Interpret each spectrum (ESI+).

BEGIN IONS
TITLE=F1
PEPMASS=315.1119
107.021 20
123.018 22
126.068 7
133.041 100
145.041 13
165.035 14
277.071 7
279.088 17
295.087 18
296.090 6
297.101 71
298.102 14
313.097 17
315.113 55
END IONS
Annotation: Precursor loses H2O to 297.101, 2 H2O to 279.088. Formula: undetermined. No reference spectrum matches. RT 195 s.

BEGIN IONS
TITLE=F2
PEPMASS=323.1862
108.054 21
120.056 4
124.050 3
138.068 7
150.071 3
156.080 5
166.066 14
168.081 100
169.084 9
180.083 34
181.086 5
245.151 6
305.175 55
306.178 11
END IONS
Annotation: Ion formula probably C18H27O5+. This ion alone may not settle the call. Much of the strong signal is not assigned to this ion. RT 188 s.

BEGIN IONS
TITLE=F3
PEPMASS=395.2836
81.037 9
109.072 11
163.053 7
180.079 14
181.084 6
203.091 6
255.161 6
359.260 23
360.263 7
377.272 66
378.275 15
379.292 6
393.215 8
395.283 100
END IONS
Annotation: Precursor loses H2O to 377.272, 2 H2O to 359.260. Formula: undetermined. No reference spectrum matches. RT 250 s.

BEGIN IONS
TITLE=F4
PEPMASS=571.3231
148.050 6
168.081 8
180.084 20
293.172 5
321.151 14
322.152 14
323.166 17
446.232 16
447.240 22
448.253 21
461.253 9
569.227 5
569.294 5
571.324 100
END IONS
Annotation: Low-mass fragments fit 148.050 C7H6N3O+. Formula: undetermined. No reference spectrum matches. RT 239 s.

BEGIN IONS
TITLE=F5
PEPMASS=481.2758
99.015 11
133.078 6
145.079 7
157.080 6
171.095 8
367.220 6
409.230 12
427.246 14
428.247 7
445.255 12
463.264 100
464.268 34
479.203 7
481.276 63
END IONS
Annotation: Precursor loses H2O to 463.264. Tentative formulas, best first: C25H41N2O5S+ 0.62. Assuming C25H41N2O5S+: peaks explained: 463.264 C25H39N2O4S+, 409.230 C25H33N2OS+, 367.220 C23H31N2S+, 171.095 C8H15N2S+, 157.080 C7H13N2S+, 145.079 C6H13N2S+. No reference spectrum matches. RT 222 s.

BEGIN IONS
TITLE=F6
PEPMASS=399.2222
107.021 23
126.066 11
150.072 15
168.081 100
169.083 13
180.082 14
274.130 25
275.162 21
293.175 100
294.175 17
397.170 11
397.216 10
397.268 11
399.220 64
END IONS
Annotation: Low-mass fragments fit 126.066 C5H8N3O+. Formula: undetermined. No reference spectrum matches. RT 236 s.

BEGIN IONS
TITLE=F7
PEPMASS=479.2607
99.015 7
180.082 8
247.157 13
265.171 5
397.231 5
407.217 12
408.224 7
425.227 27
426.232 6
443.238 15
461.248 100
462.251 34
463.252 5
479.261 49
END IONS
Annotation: Precursor loses H2O to 461.248, 2 H2O to 443.238, 3 H2O to 425.227. Formula: undetermined. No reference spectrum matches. RT 218 s.

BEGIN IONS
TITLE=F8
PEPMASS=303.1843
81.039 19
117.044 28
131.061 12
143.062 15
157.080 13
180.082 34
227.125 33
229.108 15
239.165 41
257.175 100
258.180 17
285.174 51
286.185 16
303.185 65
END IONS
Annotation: Low-mass fragments fit 117.044 C7H5N2+. Formula: undetermined. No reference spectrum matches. RT 216 s.

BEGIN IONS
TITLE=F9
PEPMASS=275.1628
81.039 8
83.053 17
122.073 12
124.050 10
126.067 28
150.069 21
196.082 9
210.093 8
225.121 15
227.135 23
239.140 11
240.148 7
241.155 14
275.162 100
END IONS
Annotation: Precursor loses 2 H2O to 239.140. Formula: undetermined. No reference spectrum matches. RT 239 s.

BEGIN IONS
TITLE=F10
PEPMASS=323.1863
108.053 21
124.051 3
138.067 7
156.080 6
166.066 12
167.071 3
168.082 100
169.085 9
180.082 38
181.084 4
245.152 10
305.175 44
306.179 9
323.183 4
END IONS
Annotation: Ion formula probably C18H27O5+. This ion alone may not settle the call. Much of the strong signal is not assigned to this ion. RT 186 s.

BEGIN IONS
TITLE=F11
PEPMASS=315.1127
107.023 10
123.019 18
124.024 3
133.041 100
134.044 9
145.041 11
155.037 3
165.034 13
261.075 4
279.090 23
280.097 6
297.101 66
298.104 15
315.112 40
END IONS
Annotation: Precursor loses H2O to 297.101, 2 H2O to 279.090. Formula: undetermined. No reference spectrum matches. RT 194 s.

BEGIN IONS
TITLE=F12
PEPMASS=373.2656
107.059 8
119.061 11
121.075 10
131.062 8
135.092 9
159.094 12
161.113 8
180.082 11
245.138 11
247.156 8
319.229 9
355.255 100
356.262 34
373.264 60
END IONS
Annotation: Low-mass fragments fit 135.092 C8H11N2+, 121.075 C7H9N2+. Formula: undetermined. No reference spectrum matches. RT 241 s.

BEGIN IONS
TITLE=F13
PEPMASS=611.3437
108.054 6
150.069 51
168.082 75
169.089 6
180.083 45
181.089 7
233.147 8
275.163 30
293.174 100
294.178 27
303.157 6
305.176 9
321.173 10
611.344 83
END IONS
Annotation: Low-mass fragments fit 168.082 C12H10N+. Formula: undetermined. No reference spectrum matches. RT 249 s.

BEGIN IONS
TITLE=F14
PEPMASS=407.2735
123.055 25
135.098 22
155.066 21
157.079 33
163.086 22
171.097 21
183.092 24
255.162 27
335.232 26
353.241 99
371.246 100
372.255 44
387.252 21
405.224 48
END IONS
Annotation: Precursor loses 3 H2O to 353.241. Formula: undetermined. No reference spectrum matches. RT 230 s.

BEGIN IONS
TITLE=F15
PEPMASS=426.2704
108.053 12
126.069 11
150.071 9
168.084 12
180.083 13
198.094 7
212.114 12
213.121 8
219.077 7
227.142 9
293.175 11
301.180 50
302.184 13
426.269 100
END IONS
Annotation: Formula: undetermined. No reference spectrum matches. RT 230 s.

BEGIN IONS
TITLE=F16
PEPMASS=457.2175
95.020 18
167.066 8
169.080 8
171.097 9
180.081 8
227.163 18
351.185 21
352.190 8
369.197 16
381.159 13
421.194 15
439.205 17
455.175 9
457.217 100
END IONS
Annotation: Precursor loses H2O to 439.205, 2 H2O to 421.194. Formula: undetermined. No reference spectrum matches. RT 222 s.

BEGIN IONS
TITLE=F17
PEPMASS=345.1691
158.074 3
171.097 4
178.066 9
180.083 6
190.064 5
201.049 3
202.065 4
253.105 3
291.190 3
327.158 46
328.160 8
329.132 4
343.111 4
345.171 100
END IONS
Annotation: Precursor loses H2O to 327.158. Formula: undetermined. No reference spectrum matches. RT 189 s.

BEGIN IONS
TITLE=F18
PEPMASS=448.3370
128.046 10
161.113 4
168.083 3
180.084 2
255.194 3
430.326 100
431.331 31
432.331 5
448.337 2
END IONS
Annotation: Formula: undetermined. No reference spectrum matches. RT 219 s.

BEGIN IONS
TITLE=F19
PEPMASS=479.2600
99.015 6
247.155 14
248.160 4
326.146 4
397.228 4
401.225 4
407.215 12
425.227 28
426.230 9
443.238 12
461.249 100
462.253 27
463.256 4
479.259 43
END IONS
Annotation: Precursor loses H2O to 461.249, 3 H2O to 425.227. Tentative formulas, best first: C25H39N2O5S+ 0.65. Top candidate: [M+H]+ of C25H38N2O5S. Assuming C25H39N2O5S+: main product ions: 461.249 C25H37N2O4S+, 443.238 C25H35N2O3S+, 425.227 C25H33N2O2S+, 407.215 C25H31N2OS+, 401.225 C23H33N2O2S+, 247.155 C12H23O5+. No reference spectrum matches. RT 217 s.

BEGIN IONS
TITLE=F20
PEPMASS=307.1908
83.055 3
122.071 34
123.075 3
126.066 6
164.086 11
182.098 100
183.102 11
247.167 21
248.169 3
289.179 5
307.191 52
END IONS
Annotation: Ion formula probably C18H27O4+. This spectrum alone may not be enough to confirm it. Much of the strong signal is not assigned to this ion. RT 224 s.

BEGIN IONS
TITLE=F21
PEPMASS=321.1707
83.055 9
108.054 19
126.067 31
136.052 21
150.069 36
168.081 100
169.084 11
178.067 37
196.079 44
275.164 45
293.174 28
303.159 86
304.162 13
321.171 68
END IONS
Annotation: Ion formula probably C18H25O5+. This spectrum alone may not be enough to confirm it. RT 201 s.

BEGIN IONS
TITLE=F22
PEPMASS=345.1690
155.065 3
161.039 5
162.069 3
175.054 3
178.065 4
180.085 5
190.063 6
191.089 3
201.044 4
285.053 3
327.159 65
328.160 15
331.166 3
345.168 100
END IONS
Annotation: Ion formula probably C18H26NaO5+. This scan alone may not settle the call. RT 187 s.

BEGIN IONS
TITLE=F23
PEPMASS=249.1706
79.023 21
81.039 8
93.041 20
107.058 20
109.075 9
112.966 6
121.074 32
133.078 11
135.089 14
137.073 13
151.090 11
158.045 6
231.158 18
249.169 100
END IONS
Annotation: Precursor loses H2O to 231.158. Formula: undetermined. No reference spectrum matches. RT 244 s.

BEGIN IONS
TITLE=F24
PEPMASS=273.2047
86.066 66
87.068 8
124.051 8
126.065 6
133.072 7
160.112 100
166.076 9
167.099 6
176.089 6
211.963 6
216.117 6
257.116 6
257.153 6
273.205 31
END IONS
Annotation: Formula: undetermined. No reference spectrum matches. RT 193 s.

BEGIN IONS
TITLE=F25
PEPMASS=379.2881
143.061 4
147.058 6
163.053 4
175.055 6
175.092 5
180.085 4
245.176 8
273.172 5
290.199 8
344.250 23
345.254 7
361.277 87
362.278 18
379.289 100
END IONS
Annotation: Precursor loses H2O to 361.277, H2O + NH3 to 344.250. Formula: undetermined. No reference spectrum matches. RT 255 s.

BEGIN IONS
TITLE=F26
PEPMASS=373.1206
168.083 6
180.082 10
234.134 8
239.056 7
240.061 6
256.120 9
271.084 24 C15H13NO4+•
281.071 16
285.102 6 C19H13N2O+ (loss of C3H4O3)
313.096 57 C20H13N2O2+ (loss of C2H4O2)
314.095 9
355.110 100 C22H15N2O3+ (loss of H2O)
356.115 14
373.120 31 precursor
END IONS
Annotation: Ion formula probably C22H17N2O4+. (p = 0.63). RT 196 s.

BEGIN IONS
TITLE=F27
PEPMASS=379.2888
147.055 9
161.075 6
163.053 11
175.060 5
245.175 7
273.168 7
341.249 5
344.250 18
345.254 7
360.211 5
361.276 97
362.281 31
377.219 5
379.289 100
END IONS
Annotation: Precursor loses H2O to 361.276, H2O + NH3 to 344.250. Formula: undetermined. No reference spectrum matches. RT 253 s.

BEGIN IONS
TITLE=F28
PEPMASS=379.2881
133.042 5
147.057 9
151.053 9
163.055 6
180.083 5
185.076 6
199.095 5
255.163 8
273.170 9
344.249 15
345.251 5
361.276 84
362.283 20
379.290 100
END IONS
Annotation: Precursor loses H2O to 361.276, H2O + NH3 to 344.249. Formula: undetermined. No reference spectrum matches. RT 254 s.

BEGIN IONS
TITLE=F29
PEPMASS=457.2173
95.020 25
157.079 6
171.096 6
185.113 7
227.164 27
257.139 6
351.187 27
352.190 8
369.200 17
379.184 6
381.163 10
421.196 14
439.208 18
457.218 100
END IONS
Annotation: Precursor loses 2 H2O to 421.196. Formula: undetermined. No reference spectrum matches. RT 222 s.

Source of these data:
Species: Homo sapiens
MS platform: maXis
This injection: treatment: storage in 95% ethanol; material: feces on swab
Study: 20200205 FecalKit LCMS Evaluation
Repository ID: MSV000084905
